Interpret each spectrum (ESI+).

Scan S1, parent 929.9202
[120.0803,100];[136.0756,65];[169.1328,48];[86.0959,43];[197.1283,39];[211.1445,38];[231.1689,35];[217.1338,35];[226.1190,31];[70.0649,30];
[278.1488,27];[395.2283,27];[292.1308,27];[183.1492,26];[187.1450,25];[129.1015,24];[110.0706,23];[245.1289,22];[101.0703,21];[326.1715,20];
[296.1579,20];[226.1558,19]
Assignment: Small ions: 169.1328 C9H17N2O+, 136.0756 C8H10NO+, 120.0803 C8H10N+, 110.0706 C5H8N3+, 101.0703 C4H9N2O+, 86.0959 C5H12N+, 70.0649 C4H8N+. Often a marker: 136.0756 (tyrosine immonium), 120.0803 (phenylalanine immonium), 110.0706 (histidine immonium); isomers are possible. Eluted at 5.2 min.

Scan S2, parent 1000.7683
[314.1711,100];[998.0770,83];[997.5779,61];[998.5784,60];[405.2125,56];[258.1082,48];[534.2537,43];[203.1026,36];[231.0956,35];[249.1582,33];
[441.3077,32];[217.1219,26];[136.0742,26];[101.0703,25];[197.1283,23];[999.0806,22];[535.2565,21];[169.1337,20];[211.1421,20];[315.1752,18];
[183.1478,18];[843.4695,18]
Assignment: Small ions: 101.0703 C4H9N2O+. Eluted at 5.0 min.

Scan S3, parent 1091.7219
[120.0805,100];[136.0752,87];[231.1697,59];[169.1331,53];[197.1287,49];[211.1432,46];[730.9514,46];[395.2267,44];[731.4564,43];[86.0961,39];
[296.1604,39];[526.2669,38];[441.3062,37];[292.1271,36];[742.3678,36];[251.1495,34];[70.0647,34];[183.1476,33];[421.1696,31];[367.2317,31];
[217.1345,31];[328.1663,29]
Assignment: Small ions: 169.1331 C9H17N2O+, 136.0752 C8H10NO+, 120.0805 C8H10N+, 86.0961 C5H12N+, 70.0647 C4H8N+. Often a marker: 136.0752 (tyrosine immonium), 120.0805 (phenylalanine immonium), 86.0961 (leucine or isoleucine immonium); isomers are possible. Eluted at 5.2 min.

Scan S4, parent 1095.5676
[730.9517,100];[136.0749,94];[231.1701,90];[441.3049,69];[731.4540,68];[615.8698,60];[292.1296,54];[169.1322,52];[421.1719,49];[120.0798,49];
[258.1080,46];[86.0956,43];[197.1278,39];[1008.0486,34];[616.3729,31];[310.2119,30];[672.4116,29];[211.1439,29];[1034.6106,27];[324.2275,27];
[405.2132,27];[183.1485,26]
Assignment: Small ions: 136.0749 C8H10NO+, 120.0798 C8H10N+, 86.0956 C5H12N+. Often a marker: 136.0749 (tyrosine immonium), 120.0798 (phenylalanine immonium), 86.0956 (leucine or isoleucine immonium); isomers are possible. Eluted at 5.1 min.

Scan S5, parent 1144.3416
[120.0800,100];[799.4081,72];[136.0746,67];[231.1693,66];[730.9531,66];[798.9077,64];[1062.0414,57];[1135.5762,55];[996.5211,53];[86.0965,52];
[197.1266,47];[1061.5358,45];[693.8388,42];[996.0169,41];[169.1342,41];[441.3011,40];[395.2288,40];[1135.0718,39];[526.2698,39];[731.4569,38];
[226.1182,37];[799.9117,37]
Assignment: Small ions: 120.0800 C8H10N+, 86.0965 C5H12N+. Often a marker: 120.0800 (phenylalanine immonium), 86.0965 (leucine or isoleucine immonium); isomers are possible. Eluted at 5.2 min.

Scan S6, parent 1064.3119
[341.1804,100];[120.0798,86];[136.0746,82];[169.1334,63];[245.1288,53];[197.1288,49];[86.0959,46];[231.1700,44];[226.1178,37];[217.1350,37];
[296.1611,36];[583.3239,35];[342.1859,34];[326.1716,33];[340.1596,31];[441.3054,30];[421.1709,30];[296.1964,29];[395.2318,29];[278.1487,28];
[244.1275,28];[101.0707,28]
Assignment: Small ions: 169.1334 C9H17N2O+, 120.0798 C8H10N+, 101.0707 C4H9N2O+, 86.0959 C5H12N+. Often a marker: 120.0798 (phenylalanine immonium), 86.0959 (leucine or isoleucine immonium); isomers are possible. Eluted at 5.2 min.

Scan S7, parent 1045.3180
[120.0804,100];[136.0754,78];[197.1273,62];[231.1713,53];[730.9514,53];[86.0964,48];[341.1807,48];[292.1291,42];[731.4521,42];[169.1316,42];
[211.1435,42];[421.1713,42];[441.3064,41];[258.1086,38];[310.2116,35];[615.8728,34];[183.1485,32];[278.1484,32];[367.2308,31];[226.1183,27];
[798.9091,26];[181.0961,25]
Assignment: Small ions: 136.0754 C8H10NO+, 120.0804 C8H10N+, 86.0964 C5H12N+. Often a marker: 136.0754 (tyrosine immonium), 120.0804 (phenylalanine immonium), 86.0964 (leucine or isoleucine immonium); isomers are possible. Eluted at 5.1 min.

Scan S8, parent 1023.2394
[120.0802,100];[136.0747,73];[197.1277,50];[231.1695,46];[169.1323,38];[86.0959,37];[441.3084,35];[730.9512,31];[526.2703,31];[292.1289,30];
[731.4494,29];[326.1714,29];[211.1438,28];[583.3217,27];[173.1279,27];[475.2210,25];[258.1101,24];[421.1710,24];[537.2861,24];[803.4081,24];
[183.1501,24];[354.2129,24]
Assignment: Small ions: 173.1279 C8H17N2O2+, 120.0802 C8H10N+, 86.0959 C5H12N+. Often a marker: 120.0802 (phenylalanine immonium), 86.0959 (leucine or isoleucine immonium); isomers are possible. Eluted at 5.3 min.

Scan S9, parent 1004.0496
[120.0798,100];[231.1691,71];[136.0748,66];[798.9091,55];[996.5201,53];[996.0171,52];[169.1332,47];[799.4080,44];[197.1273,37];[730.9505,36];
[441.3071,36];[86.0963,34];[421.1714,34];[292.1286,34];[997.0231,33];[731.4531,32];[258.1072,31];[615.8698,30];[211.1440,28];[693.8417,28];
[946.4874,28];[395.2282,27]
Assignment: Small ions: 169.1332 C9H17N2O+, 120.0798 C8H10N+, 86.0963 C5H12N+. Often a marker: 120.0798 (phenylalanine immonium), 86.0963 (leucine or isoleucine immonium); isomers are possible. Eluted at 5.1 min.

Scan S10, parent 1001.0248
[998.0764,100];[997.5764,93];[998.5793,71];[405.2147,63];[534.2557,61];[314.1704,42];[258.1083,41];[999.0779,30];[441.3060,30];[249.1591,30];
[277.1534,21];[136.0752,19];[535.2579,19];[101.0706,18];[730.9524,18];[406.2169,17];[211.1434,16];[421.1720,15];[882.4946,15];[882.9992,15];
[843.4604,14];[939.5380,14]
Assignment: Small ions: 136.0752 C8H10NO+, 101.0706 C4H9N2O+. Often a marker: 136.0752 (tyrosine immonium); isomers are possible. Eluted at 5.0 min.

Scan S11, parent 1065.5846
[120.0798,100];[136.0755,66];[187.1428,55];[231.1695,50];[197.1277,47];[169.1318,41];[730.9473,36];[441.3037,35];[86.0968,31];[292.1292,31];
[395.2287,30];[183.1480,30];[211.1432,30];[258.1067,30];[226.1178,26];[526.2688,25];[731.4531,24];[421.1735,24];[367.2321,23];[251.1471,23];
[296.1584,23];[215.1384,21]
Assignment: Small ions: 136.0755 C8H10NO+, 120.0798 C8H10N+. Often a marker: 136.0755 (tyrosine immonium), 120.0798 (phenylalanine immonium); isomers are possible. Eluted at 5.3 min.

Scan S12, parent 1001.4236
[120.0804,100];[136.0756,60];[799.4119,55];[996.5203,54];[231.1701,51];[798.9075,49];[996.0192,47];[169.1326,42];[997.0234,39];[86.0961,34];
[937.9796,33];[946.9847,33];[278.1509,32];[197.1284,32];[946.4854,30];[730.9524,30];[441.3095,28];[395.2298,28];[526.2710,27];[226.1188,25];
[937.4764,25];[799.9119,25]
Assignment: Small ions: 136.0756 C8H10NO+, 120.0804 C8H10N+, 86.0961 C5H12N+. Often a marker: 136.0756 (tyrosine immonium), 120.0804 (phenylalanine immonium), 86.0961 (leucine or isoleucine immonium); isomers are possible. Eluted at 5.2 min.

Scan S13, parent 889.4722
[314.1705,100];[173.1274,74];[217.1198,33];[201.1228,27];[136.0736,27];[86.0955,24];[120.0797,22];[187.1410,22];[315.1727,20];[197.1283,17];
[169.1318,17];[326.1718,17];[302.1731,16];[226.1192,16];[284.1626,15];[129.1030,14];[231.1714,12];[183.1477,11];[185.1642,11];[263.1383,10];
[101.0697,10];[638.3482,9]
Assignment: Small ions: 120.0797 C8H10N+, 86.0955 C5H12N+. Often a marker: 120.0797 (phenylalanine immonium), 86.0955 (leucine or isoleucine immonium); isomers are possible. Eluted at 5.0 min.

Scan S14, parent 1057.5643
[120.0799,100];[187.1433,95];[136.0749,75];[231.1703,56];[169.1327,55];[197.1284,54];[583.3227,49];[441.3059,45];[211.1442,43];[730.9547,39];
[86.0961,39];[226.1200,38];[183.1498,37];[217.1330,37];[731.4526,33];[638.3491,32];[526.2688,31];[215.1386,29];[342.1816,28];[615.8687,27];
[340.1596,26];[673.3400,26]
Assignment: Small ions: 169.1327 C9H17N2O+, 136.0749 C8H10NO+, 120.0799 C8H10N+, 86.0961 C5H12N+. Often a marker: 136.0749 (tyrosine immonium), 120.0799 (phenylalanine immonium), 86.0961 (leucine or isoleucine immonium); isomers are possible. Eluted at 5.2 min.

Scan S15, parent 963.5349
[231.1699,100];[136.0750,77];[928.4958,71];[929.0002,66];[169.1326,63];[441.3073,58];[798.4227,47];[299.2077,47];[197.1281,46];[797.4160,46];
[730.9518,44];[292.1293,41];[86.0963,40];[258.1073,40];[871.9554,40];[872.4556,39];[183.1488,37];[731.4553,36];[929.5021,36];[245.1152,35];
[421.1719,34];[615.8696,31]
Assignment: Losses from the precursor: H2O + NH3 to 928.4958. Small ions: 136.0750 C8H10NO+, 86.0963 C5H12N+. Often a marker: 136.0750 (tyrosine immonium), 86.0963 (leucine or isoleucine immonium); isomers are possible. Eluted at 5.1 min.

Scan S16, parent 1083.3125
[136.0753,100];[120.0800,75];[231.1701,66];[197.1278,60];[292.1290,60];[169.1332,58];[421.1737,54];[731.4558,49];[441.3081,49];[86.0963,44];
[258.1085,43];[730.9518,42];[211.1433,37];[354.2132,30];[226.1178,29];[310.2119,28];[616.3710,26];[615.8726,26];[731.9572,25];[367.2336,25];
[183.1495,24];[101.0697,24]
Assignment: Small ions: 169.1332 C9H17N2O+, 136.0753 C8H10NO+, 120.0800 C8H10N+, 86.0963 C5H12N+. Often a marker: 136.0753 (tyrosine immonium), 120.0800 (phenylalanine immonium), 86.0963 (leucine or isoleucine immonium); isomers are possible. Eluted at 5.1 min.

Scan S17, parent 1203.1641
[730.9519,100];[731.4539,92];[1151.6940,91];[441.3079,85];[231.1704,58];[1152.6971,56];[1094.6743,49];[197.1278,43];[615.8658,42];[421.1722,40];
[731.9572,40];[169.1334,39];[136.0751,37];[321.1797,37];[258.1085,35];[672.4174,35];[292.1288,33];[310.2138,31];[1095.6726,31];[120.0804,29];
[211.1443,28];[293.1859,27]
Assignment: Small ions: 169.1334 C9H17N2O+, 136.0751 C8H10NO+, 120.0804 C8H10N+. Often a marker: 136.0751 (tyrosine immonium), 120.0804 (phenylalanine immonium); isomers are possible. Eluted at 5.1 min.

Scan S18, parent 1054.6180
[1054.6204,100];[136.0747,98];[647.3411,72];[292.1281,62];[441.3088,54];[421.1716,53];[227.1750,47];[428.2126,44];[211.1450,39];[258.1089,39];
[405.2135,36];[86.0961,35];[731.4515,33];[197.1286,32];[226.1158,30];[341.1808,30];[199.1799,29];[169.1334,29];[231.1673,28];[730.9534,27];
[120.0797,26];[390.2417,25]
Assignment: Small ions: 169.1334 C9H17N2O+, 120.0797 C8H10N+, 86.0961 C5H12N+. Often a marker: 120.0797 (phenylalanine immonium), 86.0961 (leucine or isoleucine immonium); isomers are possible. Eluted at 5.1 min.

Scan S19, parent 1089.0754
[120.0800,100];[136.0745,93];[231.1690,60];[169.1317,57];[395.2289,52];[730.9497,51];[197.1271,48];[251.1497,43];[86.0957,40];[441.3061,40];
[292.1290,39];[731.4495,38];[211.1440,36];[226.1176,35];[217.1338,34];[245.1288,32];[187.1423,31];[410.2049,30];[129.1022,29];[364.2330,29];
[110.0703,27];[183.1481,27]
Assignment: Small ions: 120.0800 C8H10N+, 110.0703 C5H8N3+, 86.0957 C5H12N+. Often a marker: 120.0800 (phenylalanine immonium), 110.0703 (histidine immonium), 86.0957 (leucine or isoleucine immonium); isomers are possible. Eluted at 5.2 min.

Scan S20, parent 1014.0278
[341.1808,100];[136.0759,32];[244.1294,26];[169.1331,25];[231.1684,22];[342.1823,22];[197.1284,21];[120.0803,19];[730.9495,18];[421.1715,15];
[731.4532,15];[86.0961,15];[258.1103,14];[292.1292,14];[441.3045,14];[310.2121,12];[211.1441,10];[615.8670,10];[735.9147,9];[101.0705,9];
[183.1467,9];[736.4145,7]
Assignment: Small ions: 169.1331 C9H17N2O+, 120.0803 C8H10N+, 101.0705 C4H9N2O+, 86.0961 C5H12N+. Often a marker: 120.0803 (phenylalanine immonium); isomers are possible. Eluted at 5.0 min.

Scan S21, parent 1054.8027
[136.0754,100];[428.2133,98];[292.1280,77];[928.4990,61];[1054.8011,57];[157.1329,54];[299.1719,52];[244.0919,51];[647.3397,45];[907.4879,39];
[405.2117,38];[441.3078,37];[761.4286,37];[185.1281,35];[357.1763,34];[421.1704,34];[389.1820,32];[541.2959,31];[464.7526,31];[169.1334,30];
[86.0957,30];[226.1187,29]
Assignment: Small ions: 169.1334 C9H17N2O+, 157.1329 C8H17N2O+, 136.0754 C8H10NO+, 86.0957 C5H12N+. Often a marker: 136.0754 (tyrosine immonium), 86.0957 (leucine or isoleucine immonium); isomers are possible. Eluted at 5.0 min.

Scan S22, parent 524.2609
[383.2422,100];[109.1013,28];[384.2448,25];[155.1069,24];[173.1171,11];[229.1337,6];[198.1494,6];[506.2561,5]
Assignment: Losses from the precursor: C2H8NO4P to 383.2422. Small ions: 173.1171 C9H17O3+, 109.1013 C8H13+. Eluted at 5.0 min.

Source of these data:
Source given for the study: food metagenome
MS platform: maXis
This injection: extract: ethanol-water; material: food; method: C18 reverse phase, positive ESI, maXis Impact HD
Data set: GFOP - Food - Plate1-26;28
